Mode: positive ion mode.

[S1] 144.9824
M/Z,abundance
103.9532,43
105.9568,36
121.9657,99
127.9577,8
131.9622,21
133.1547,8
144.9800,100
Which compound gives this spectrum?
Likely iron adduct ion: FeC3H7NO2+. Estimated probability 0.95. Elutes at 423 s.

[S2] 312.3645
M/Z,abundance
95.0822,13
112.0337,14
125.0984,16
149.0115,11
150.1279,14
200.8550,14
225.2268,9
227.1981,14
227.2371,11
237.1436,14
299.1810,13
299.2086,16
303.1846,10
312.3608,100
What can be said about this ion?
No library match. No confident formula. Elutes at 426 s.

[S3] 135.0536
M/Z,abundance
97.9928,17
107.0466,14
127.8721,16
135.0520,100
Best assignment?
Best ion formula, uncertain: C5H8N2NaO+. This ion alone may not settle the call. Elutes at 427 s.

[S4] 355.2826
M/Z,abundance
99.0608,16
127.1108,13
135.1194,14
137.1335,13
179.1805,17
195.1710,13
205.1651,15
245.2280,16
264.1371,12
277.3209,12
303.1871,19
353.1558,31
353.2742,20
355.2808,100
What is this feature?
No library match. No confident formula. Elutes at 427 s.

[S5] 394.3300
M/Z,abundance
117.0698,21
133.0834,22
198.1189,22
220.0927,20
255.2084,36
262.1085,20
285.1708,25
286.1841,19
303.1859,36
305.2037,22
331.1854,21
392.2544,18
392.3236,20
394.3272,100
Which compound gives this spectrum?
Best ion formula, uncertain: C22H45NNaO3+. This ion alone may not settle the call. Much of the strong signal is not assigned to this ion. Elutes at 430 s.

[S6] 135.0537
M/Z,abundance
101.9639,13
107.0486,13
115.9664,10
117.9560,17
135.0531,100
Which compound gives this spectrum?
Best ion formula, uncertain: C5H8N2NaO+. This ion alone may not settle the call. Elutes at 431 s.

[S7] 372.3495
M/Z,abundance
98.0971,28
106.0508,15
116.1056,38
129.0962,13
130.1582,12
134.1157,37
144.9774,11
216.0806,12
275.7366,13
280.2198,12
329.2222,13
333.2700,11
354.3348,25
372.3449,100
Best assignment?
Composition C22H46NO3+; not identified further. Elutes at 431 s.

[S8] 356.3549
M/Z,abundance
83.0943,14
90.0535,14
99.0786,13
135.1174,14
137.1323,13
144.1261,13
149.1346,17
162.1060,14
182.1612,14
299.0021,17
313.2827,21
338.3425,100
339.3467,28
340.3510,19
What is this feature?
Composition C22H46NO2+; not identified further. Much of the strong signal is not assigned to this ion. Elutes at 432 s.

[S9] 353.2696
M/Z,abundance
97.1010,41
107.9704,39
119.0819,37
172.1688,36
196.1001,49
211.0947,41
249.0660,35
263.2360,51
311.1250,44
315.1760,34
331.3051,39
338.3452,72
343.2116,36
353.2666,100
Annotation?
Best ion formula, uncertain: C19H38NaO4+. This ion alone may not settle the call. Much of the strong signal is not assigned to this ion. Elutes at 432 s.

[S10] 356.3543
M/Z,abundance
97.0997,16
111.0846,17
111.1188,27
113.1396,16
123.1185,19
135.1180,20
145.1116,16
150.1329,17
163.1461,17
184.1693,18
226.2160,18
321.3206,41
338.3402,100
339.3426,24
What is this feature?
Composition C22H46NO2+; not identified further. Elutes at 433 s.

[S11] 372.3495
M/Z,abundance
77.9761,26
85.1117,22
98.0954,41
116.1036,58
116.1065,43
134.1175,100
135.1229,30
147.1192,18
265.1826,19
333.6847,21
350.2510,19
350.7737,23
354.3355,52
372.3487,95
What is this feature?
Composition C22H46NO3+; not identified further. Much of the strong signal is not assigned to this ion. Elutes at 434 s.

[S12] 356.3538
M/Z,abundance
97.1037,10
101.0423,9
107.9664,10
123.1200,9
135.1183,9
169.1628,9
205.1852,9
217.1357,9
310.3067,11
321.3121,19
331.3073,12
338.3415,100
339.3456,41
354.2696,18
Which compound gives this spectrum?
Composition C22H46NO2+; not identified further. This scan alone may not settle the call. Elutes at 435 s.

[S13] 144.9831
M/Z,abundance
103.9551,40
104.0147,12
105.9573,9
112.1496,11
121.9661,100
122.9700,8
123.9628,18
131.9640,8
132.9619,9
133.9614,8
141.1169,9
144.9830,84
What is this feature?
Reads as inorganic or metal-containing ion. Estimated probability 0.80. Elutes at 439 s.

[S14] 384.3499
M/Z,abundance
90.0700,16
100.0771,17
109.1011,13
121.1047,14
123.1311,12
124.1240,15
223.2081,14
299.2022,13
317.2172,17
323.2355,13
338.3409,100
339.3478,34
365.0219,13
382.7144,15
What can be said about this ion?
Composition C23H46NO3+; not identified further. Elutes at 440 s.

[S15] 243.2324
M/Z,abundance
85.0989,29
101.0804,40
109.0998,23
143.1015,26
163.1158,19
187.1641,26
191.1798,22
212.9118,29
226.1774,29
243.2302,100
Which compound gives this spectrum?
Best ion formula, uncertain: C15H31O2+. This scan alone may not settle the call. Much of the strong signal is not assigned to this ion. Elutes at 440 s.

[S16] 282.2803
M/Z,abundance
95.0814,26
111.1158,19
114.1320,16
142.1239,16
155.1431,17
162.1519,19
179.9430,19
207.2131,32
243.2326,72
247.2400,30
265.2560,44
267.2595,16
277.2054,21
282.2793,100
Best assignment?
Composition C18H36NO+; not identified further. This scan alone may not settle the call. Much of the strong signal is not assigned to this ion. Elutes at 440 s.

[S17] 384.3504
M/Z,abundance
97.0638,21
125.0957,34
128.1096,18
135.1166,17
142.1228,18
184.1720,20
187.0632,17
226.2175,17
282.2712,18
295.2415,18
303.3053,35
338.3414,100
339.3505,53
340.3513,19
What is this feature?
Composition C23H46NO3+; not identified further. Elutes at 441 s.

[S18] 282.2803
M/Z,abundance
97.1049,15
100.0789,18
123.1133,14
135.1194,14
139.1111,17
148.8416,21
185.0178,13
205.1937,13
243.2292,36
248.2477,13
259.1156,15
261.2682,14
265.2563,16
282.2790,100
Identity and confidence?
Best ion formula, uncertain: C18H36NO+. This scan alone may not settle the call. Much of the strong signal is not assigned to this ion. Elutes at 441 s.

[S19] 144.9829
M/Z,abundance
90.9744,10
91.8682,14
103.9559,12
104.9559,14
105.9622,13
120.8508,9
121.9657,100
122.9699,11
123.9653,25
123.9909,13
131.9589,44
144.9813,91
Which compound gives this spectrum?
Reads as inorganic or metal-containing ion. Estimated probability 0.80. Elutes at 444 s.

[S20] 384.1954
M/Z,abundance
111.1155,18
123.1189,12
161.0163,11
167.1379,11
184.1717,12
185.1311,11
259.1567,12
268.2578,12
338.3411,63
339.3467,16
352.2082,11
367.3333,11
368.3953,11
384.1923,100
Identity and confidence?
Composition C24H27NNaO2+; not identified further. This ion alone may not settle the call. Elutes at 447 s.

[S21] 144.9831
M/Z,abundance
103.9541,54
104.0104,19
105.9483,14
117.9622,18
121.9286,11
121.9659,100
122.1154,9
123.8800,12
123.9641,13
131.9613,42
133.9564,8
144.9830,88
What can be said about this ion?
Reads as inorganic or metal-containing ion. Estimated probability 0.80. Elutes at 452 s.

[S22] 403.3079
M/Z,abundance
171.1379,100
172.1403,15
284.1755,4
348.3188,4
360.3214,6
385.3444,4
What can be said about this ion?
Tentatively Triethylene glycol bis(2-ethylhexanoate), CCCCC(CC)C(=O)OCCOCCOCCOC(=O)C(CC)CCCC or a related isomer (C22H42O6, [M+H]+). Estimated probability 0.63. Elutes at 454 s.
Annotated peaks: 171.1379 C10H19O2+
Candidates for C22H42O6 [M+H]+, with the chance of each: Triethylene glycol bis(2-ethylhexanoate), CCCCC(CC)C(=O)OCCOCCOCCOC(=O)C(CC)CCCC, p=31%; 2-[2-[2-(2-ethylhexanoyloxy)ethoxy]ethoxy]ethyl octanoate, CCCCCCCC(=O)OCCOCCOCCOC(=O)C(CC)CCCC, p=3%; not listed, p=66%

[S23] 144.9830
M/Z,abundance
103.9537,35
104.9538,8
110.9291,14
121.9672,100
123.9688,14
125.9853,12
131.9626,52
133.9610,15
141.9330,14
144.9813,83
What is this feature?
Reads as inorganic or metal-containing ion. Estimated probability 0.80. Elutes at 454 s.

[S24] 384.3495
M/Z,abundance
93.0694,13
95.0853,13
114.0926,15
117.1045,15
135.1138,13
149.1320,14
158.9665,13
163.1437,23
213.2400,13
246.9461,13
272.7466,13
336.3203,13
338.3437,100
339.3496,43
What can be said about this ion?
Composition C23H46NO3+; not identified further. Much of the strong signal is not assigned to this ion. Elutes at 455 s.

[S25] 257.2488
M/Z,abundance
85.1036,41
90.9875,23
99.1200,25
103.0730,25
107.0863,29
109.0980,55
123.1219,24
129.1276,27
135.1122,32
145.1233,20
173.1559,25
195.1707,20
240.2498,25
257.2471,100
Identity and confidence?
Best ion formula, uncertain: C16H33O2+. This scan alone may not settle the call. Much of the strong signal is not assigned to this ion. Elutes at 461 s.

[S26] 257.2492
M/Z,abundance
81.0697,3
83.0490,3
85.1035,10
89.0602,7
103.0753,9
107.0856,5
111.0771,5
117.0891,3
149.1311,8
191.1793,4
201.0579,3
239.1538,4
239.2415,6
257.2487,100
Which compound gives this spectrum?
Composition C16H33O2+; not identified further. Elutes at 462 s.

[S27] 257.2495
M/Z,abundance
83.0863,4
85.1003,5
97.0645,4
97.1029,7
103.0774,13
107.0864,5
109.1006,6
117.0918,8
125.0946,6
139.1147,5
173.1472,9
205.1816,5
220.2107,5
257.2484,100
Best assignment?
Composition C16H33O2+; not identified further. Elutes at 463 s.

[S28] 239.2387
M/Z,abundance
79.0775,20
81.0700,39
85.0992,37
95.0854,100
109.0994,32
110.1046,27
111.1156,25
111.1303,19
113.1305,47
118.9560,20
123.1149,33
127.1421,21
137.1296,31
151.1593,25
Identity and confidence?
Composition C16H31O+; not identified further. Much of the strong signal is not assigned to this ion. Elutes at 463 s.

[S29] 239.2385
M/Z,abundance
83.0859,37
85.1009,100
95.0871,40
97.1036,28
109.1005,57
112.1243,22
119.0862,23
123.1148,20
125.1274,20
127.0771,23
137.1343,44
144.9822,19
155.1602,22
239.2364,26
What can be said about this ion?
Likely formula C16H30O ([M+H]+, ion C16H31O+). Much of the strong signal is not assigned to this ion. Elutes at 465 s.

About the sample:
Organism or sample type: Homo sapiens
Mass spectrometer: maXis
Study design: Skin molecules were sampled by swabbing the hands of volunteers and their mobile phones to test whether traces of a person can be detected on objects. Runs cover several hand samples per volunteer plus one phone sample.
Sample: extract: ethanol-water (1:1); clinical group: healthy; method: C18 reverse phase, ESI positive, maXis; material: hand skin swab
Project: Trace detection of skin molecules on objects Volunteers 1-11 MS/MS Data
